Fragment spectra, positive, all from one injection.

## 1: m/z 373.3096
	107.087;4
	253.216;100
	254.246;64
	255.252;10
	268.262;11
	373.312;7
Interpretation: Tentatively CCCCCCCCCCCCCC(=O)NCCN(CCO)CC(=O)O or a related isomer (C20H40N2O4, [M+H]+). This scan alone may not settle the call. Confidence 0.70. Elutes at 6.7 min.
Possible structures for C20H40N2O4 [M+H]+ (probability): CCCCCCCCCCCCCC(=O)NCCN(CCO)CC(=O)O (0.70) | none of these (0.30)

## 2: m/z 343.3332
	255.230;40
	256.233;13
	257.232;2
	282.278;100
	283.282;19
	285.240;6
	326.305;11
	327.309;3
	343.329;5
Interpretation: Losses from the precursor: NH3 to 326.305. Fragments: 326.305 C20H40NO2+, 282.278 C18H36NO+, 255.230 C16H31O2+. C20H43N2O2+; most likely C20H42N2O2 as [M+H]+. No structure assigned. Confidence 0.97. Elutes at 7.4 min.
Possible structures for C20H42N2O2 [M+H]+ (probability): N-[2-(2-hydroxyethylamino)ethyl]hexadecanamide, CCCCCCCCCCCCCCCC(=O)NCCNCCO (0.30) | CCCCCCCCCCCCCCCC(=O)N(CCN)CCO (in silico) (0.09) | none of these (0.61)

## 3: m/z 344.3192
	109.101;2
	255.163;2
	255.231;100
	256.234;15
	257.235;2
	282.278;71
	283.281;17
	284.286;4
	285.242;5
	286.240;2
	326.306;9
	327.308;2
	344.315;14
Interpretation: Fragments: 326.306 C20H40NO2+, 285.242 C17H33O3+, 282.278 C18H36NO+, 255.231 C16H31O2+. Ion formula probably C20H42NO3+. Confidence 0.74. Elutes at 7.4 min.

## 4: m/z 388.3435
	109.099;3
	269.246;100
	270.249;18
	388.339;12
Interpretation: C22H46NO4+; most likely C22H46NO4 as [M]+. No structure assigned. Confidence 0.76. Elutes at 7.5 min.
Possible structures for C22H46NO4 [M]+ (probability): CCCCCCCCCCCCCCC(=O)OCC[N+](C)(CCO)CCO (in silico) (0.14) | CCCCCCCCCCCCCC(=O)OCCC[N+](C)(C)CC(O)CO (in silico) (0.03) | CCCCCCCCCCCCCC(=O)OCCC[N+](C)(CCO)CCO (in silico) (0.03) | none of these (0.80)

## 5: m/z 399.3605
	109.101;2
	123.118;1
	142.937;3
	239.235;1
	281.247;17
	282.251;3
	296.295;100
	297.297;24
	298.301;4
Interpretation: Main product ions: 296.295 C19H38NO+, 281.247 C18H33O2+. Likely pendecamaine, CCCCCCCCCCCCCCCC(=O)NCCC[N+](C)(C)CC(=O)[O-] or a close isomer (C23H46N2O3, [M+H]+). Class: Carboxylic acids and derivatives. Confidence 0.80. Elutes at 7.5 min.
Possible structures for C23H46N2O3 [M+H]+ (probability): pendecamaine, CCCCCCCCCCCCCCCC(=O)NCCC[N+](C)(C)CC(=O)[O-] (0.80) | none of these (0.20)

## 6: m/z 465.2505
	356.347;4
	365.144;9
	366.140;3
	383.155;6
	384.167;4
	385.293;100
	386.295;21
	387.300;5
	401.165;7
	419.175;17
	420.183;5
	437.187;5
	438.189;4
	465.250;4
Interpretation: Losses from the precursor: SO3 to 385.293. Tentatively CCCCCCCCCCCCOCCOCCOCCOCCOS(=O)(=O)O or a related isomer (C20H42O8S, [M+Na]+). Confidence 0.66. Elutes at 7.7 min.
Possible structures for C20H42O8S [M+Na]+ (probability): CCCCCCCCCCCCOCCOCCOCCOCCOS(=O)(=O)O (0.66) | none of these (0.34)

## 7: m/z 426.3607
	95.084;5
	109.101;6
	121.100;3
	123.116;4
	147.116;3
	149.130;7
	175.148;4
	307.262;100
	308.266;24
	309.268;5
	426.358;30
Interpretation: Formula candidates: C25H48NO4+ 0.21. Elutes at 7.7 min.

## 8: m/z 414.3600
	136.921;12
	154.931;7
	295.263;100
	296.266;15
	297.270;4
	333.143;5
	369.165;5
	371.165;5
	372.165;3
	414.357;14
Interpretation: Ion formula probably C24H48NO4+. This scan alone may not settle the call. Confidence 0.71. Elutes at 7.8 min.

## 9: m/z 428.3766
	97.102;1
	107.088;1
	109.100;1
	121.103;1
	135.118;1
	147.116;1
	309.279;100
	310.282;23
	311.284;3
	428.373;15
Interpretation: Tentatively CCCCCCCCC=CCCCCCCCC(=O)OCC[N+](C)(CCO)CCO or a related isomer (C25H50NO4, [M]+). Confidence 0.59. Elutes at 8.1 min.
Possible structures for C25H50NO4 [M]+ (probability): CCCCCCCCC=CCCCCCCCC(=O)OCC[N+](C)(CCO)CCO (0.59) | none of these (0.41)

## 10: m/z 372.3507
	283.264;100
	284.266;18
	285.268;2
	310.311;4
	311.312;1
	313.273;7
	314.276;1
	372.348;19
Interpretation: Tentatively 2-hexadecanoyloxyethyl-(2-hydroxyethyl)-dimethylazanium, CCCCCCCCCCCCCCCC(=O)OCC[N+](C)(C)CCO or a related isomer (C22H46NO3, [M]+). Class: Organonitrogen compounds. Confidence 0.63. Elutes at 8.1 min.
Possible structures for C22H46NO3 [M]+ (probability): 2-hexadecanoyloxyethyl-(2-hydroxyethyl)-dimethylazanium, CCCCCCCCCCCCCCCC(=O)OCC[N+](C)(C)CCO (0.63) | none of these (0.37)

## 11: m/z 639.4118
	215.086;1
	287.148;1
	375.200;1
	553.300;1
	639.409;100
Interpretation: Assigned ions: 553.300 C29H45O10+, 375.200 C18H31O8+, 287.148 C14H23O6+, 215.086 C17H11+. Ion formula probably C35H59O10+. Confidence 0.83. Elutes at 8.2 min.
Possible structures for C35H58O10 [M+H]+ (probability): CCCCCCC1C(=O)OC(C)C(O)C=CC=CC=CC=CC=C(C)C(O)CC(O)CC(O)CC(O)CC(O)CC(O)CC1O (0.40) | none of these (0.60)

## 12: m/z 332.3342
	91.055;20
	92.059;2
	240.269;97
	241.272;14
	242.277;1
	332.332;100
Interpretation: Tentatively dodecyl-[(4-ethylphenyl)methyl]-dimethylazanium, CCCCCCCCCCCC[N+](C)(C)Cc1ccc(CC)cc1 or a related isomer (C23H42N, [M]+). This scan alone may not settle the call. Confidence 0.52. Elutes at 8.2 min.
Possible structures for C23H42N [M]+ (probability): dodecyl-[(4-ethylphenyl)methyl]-dimethylazanium, CCCCCCCCCCCC[N+](C)(C)Cc1ccc(CC)cc1 (0.52) | none of these (0.48)

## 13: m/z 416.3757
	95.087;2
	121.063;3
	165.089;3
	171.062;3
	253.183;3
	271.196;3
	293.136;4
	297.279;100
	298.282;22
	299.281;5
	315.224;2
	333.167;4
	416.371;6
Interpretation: Ion formula probably C24H50NO4+. Confidence 0.75. Elutes at 8.2 min.
Possible structures for C24H50NO4 [M]+ (probability): CCCCCCCCCCCCCCCCC(=O)OCC[N+](C)(CCO)CCO (in silico) (0.11) | none of these (0.89)

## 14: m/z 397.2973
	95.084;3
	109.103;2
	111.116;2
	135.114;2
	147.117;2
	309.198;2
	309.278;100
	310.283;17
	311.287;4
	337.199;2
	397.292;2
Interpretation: Ion formula probably C23H41O5+. Confidence 0.65. Elutes at 8.3 min.
Possible structures for C23H40O5 [M+H]+ (probability): nonoxynol 4, CCCCCCCCCc1ccc(OCCOCCOCCOCCO)cc1 (0.50) | none of these (0.50)

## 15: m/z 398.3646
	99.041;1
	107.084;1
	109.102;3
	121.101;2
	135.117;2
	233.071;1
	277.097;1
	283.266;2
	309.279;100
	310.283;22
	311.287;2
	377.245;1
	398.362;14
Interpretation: Tentatively CCCCCCCCC=CCCCCCCCC(=O)OCC[N+](C)(C)CCO or a related isomer (C24H48NO3, [M]+). Class: Fatty Acyls. Confidence 0.58. Elutes at 8.3 min.
Possible structures for C24H48NO3 [M]+ (probability): CCCCCCCCC=CCCCCCCCC(=O)OCC[N+](C)(C)CCO (0.58) | none of these (0.42)

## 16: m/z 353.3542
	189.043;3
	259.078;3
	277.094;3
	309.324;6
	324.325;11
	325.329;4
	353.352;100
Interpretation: The ion is C22H45N2O+. This scan alone may not settle the call. Confidence 0.93. Elutes at 8.4 min.

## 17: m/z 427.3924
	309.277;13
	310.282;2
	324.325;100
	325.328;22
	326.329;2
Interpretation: Main product ions: 324.325 C21H42NO+, 309.277 C20H37O2+. Tentatively carboxymethyl-dimethyl-[3-(octadecanoylamino)propyl]azanium, CCCCCCCCCCCCCCCCCC(=O)NCCC[N+](C)(C)CC(=O)[O-] or a related isomer (C25H50N2O3, [M+H]+). Confidence 0.65. Elutes at 8.4 min.
Possible structures for C25H50N2O3 [M+H]+ (probability): carboxymethyl-dimethyl-[3-(octadecanoylamino)propyl]azanium, CCCCCCCCCCCCCCCCCC(=O)NCCC[N+](C)(C)CC(=O)[O-] (0.65) | none of these (0.35)

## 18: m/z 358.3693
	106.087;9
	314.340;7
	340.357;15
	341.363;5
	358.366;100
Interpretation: Losses from the precursor: H2O to 340.357. Assigned ions: 340.357 C22H46NO+, 314.340 C20H44NO+, 106.087 C4H12NO2+. Ion formula probably C22H48NO2+. Confidence 0.80. Elutes at 8.4 min.

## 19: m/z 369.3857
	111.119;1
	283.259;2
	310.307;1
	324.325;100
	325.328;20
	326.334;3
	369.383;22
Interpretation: Losses from the precursor: C2H7N to 324.325. Likely Stearamidopropyl dimethylamine, CCCCCCCCCCCCCCCCCC(=O)NCCCN(C)C or a close isomer (C23H48N2O, [M+H]+). Class: Fatty Acyls. Confidence 0.80. Elutes at 8.4 min.
Possible structures for C23H48N2O [M+H]+ (probability): Stearamidopropyl dimethylamine, CCCCCCCCCCCCCCCCCC(=O)NCCCN(C)C (0.80) | none of these (0.20)

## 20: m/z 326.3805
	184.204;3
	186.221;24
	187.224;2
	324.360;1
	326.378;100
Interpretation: Likely Didecyl-dimethylammonium, CCCCCCCCCC[N+](C)(C)CCCCCCCCCC or a close isomer (C22H48N, [M]+). This scan alone may not settle the call. Confidence 0.79. Elutes at 8.6 min.
Possible structures for C22H48N [M]+ (probability): Didecyl-dimethylammonium, CCCCCCCCCC[N+](C)(C)CCCCCCCCCC (0.79) | none of these (0.21)

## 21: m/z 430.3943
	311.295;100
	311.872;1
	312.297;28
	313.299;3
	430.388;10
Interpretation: Tentatively bis(2-hydroxyethyl)-methyl-(2-octadecanoyloxyethyl)azanium, CCCCCCCCCCCCCCCCCC(=O)OCC[N+](C)(CCO)CCO or a related isomer (C25H52NO4, [M]+). Confidence 0.62. Elutes at 8.7 min.
Possible structures (probability): bis(2-hydroxyethyl)-methyl-(2-octadecanoyloxyethyl)azanium, CCCCCCCCCCCCCCCCCC(=O)OCC[N+](C)(CCO)CCO as [M]+ (0.62) | 2-(2-prop-2-enoxyethoxy)ethyl octadecanoate, C=CCOCCOCCOC(=O)CCCCCCCCCCCCCCCCC as [M+NH4]+ (0.04) | 2-[2-[2-(methylamino)ethoxy]ethoxy]ethyl octadecanoate, CCCCCCCCCCCCCCCCCC(=O)OCCOCCOCCNC as [M+H]+ (0.03) | none of these (0.31)

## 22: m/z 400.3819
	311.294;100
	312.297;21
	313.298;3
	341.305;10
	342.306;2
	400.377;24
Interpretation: Fragments: 341.305 C21H41O3+, 311.294 C20H39O2+. Tentatively 2-hydroxyethyl-dimethyl-(2-octadecanoyloxyethyl)azanium, CCCCCCCCCCCCCCCCCC(=O)OCC[N+](C)(C)CCO or a related isomer (C24H50NO3, [M]+). Confidence 0.59. Elutes at 8.9 min.
Possible structures for C24H50NO3 [M]+ (probability): 2-hydroxyethyl-dimethyl-(2-octadecanoyloxyethyl)azanium, CCCCCCCCCCCCCCCCCC(=O)OCC[N+](C)(C)CCO (0.59) | none of these (0.41)

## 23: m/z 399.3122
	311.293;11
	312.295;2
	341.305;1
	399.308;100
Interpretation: C21H44NaO5+; most likely C21H44O5 as [M+Na]+. No structure assigned. This ion alone may not settle the call. Confidence 0.77. Elutes at 9.0 min.

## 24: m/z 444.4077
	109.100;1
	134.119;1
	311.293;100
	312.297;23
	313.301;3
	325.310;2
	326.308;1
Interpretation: Ion formula probably C26H54NO4+. Confidence 0.68. Elutes at 9.2 min.
Possible structures for C26H54NO4 [M]+ (probability): CCCCCCCCCCCCCCCCCC(=O)OCC[N+](C)(C)CCOCCO (in silico) (0.11) | none of these (0.89)

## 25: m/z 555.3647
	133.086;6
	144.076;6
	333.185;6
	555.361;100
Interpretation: The ion is C32H52NaO6+. This scan alone may not settle the call. Elutes at 9.4 min.

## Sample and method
Organism listed for the study: Homo sapiens
Acquired on: maXis
Material: child mattress dust
Health: asthma
Data set: Mattress Dust
